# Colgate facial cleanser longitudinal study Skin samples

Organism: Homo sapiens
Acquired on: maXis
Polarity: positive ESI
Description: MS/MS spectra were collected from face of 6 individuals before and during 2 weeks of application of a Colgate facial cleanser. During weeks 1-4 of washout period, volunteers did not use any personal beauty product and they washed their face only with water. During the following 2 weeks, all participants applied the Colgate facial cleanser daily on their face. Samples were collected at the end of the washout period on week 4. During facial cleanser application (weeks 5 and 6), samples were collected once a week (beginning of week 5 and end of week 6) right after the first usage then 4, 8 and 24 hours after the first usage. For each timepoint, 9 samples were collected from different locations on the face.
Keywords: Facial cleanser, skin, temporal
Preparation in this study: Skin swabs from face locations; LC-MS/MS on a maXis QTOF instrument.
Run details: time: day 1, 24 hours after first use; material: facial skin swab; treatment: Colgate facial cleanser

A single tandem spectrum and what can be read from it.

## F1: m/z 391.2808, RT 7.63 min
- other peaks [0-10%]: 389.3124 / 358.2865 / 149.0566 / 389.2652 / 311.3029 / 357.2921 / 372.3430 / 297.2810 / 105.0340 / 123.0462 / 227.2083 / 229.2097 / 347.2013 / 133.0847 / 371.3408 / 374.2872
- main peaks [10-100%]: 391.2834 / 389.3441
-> Tentative composition C24H39O4+. A better scan would help confirm this.
